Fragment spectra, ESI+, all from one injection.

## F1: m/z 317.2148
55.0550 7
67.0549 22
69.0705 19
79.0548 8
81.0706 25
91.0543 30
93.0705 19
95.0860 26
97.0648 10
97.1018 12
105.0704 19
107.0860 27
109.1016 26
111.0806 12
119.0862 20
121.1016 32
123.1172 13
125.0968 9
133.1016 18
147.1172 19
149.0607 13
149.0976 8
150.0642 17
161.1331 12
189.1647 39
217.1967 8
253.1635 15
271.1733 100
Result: Losses from the precursor: C2H6O to 271.1733. Low-mass fragments fit 123.1172 C9H15+, 111.0806 C7H11O+, 109.1016 C8H13+, 107.0860 C8H11+, 105.0704 C8H9+, 97.1018 C7H13+, 97.0648 C6H9O+, 95.0860 C7H11+, 91.0543 C7H7+. Formula: undetermined. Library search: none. Retention 303 s.

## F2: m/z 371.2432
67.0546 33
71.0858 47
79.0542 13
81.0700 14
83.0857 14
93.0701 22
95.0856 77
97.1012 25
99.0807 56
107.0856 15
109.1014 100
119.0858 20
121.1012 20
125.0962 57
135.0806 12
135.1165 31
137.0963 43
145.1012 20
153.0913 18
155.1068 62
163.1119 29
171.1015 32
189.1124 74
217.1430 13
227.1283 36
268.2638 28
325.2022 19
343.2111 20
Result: Likely formula C20H34O6 ([M+H]+, ion C20H35O6+). Confidence 0.79. Retention 343 s.
Peaks: m/z 67.0546 C5H7+ | m/z 71.0858 C5H11+ | m/z 79.0542 C6H7+ | m/z 81.0700 C6H9+ | m/z 83.0857 C6H11+ | m/z 93.0701 C7H9+ | m/z 95.0856 C7H11+ | m/z 97.1012 C7H13+ | m/z 99.0807 C6H11O+ | m/z 107.0856 C8H11+ | m/z 109.1014 C8H13+ | m/z 119.0858 C9H11+ | m/z 121.1012 C9H13+ | m/z 125.0962 C8H13O+ | m/z 135.0806 C9H11O+ | m/z 135.1165 C10H15+ | m/z 137.0963 C9H13O+ | m/z 145.1012 C11H13+ | m/z 153.0913 C9H13O2+ | m/z 155.1068 C9H15O2+ | m/z 163.1119 C11H15O+ | m/z 171.1015 C9H15O3+ | m/z 189.1124 C9H17O4+ (loss of C11H18O2) | m/z 217.1430 C11H21O4+ (loss of C9H14O2) | m/z 227.1283 C12H19O4+ (loss of C8H16O2) | m/z 325.2022 C18H29O5+ (loss of C2H6O) | m/z 343.2111 C18H31O6+ (loss of C2H4)

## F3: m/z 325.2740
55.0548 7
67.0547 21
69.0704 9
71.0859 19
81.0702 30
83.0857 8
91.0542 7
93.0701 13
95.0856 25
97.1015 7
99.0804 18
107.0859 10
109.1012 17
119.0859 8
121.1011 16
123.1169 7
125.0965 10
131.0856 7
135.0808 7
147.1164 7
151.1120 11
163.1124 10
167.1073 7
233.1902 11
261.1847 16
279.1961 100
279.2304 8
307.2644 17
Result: Composition C20H37O3+; not identified further. Confidence 1.00. Retention 316 s.
Peaks: m/z 55.0548 C4H7+ | m/z 67.0547 C5H7+ | m/z 69.0704 C5H9+ | m/z 71.0859 C5H11+ | m/z 81.0702 C6H9+ | m/z 83.0857 C6H11+ | m/z 91.0542 C7H7+ | m/z 93.0701 C7H9+ | m/z 95.0856 C7H11+ | m/z 97.1015 C7H13+ | m/z 99.0804 C6H11O+ | m/z 107.0859 C8H11+ | m/z 109.1012 C8H13+ | m/z 119.0859 C9H11+ | m/z 121.1011 C9H13+ | m/z 123.1169 C9H15+ | m/z 125.0965 C8H13O+ | m/z 131.0856 C10H11+ (loss of C10H26O3) | m/z 135.0808 C9H11O+ (loss of C11H26O2) | m/z 147.1164 C11H15+ (loss of C9H22O3) | m/z 151.1120 C10H15O+ (loss of C10H22O2) | m/z 163.1124 C11H15O+ (loss of C9H22O2) | m/z 167.1073 C10H15O2+ (loss of C10H22O) | m/z 307.2644 C20H35O2+ (loss of H2O)

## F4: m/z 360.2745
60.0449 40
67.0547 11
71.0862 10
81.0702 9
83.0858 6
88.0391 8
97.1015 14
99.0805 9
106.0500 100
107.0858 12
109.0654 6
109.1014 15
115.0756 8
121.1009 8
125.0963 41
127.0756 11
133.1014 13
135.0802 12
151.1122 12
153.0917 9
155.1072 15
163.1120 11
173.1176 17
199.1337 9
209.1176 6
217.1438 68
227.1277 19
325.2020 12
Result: Likely formula C19H37NO5 ([M+H]+, ion C19H38NO5+). Class: Carboxylic acids and derivatives. This scan alone may not settle the call. Confidence 0.87. Retention 295 s.
Peaks: m/z 60.0449 C2H6NO+ | m/z 67.0547 C5H7+ | m/z 71.0862 C5H11+ | m/z 81.0702 C6H9+ | m/z 83.0858 C6H11+ | m/z 88.0391 C3H6NO2+ | m/z 97.1015 C7H13+ | m/z 99.0805 C6H11O+ | m/z 106.0500 C3H8NO3+ | m/z 107.0858 C8H11+ | m/z 109.0654 C7H9O+ | m/z 109.1014 C8H13+ | m/z 115.0756 C6H11O2+ | m/z 121.1009 C9H13+ | m/z 125.0963 C8H13O+ | m/z 127.0756 C7H11O2+ | m/z 133.1014 C10H13+ | m/z 135.0802 C9H11O+ | m/z 151.1122 C10H15O+ | m/z 153.0917 C9H13O2+ | m/z 155.1072 C9H15O2+ | m/z 163.1120 C11H15O+ (loss of C8H23NO4) | m/z 173.1176 C9H17O3+ (loss of C10H21NO2) | m/z 199.1337 C11H19O3+ (loss of C8H19NO2) | m/z 217.1438 C11H21O4+ (loss of C8H17NO)

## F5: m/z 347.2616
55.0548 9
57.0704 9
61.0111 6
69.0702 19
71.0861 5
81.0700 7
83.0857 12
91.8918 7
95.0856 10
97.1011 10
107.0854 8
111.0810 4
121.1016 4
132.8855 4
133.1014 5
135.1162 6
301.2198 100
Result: Losses from the precursor: C2H6O to 301.2198. Low-mass fragments fit 107.0854 C8H11+, 97.1011 C7H13+, 95.0856 C7H11+, 83.0857 C6H11+, 81.0700 C6H9+, 69.0702 C5H9+, 57.0704 C4H9+. Tentative formulas, best first: C19H39O3S+ (81% of fragment height). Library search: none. Retention 362 s.

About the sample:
Sample origin: Homo sapiens
MS platform: Q Exactive
Study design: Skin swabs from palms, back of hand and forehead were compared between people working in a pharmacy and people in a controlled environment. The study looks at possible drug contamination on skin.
Material: skin swab
Dataset: Pharm vs Control Skin study
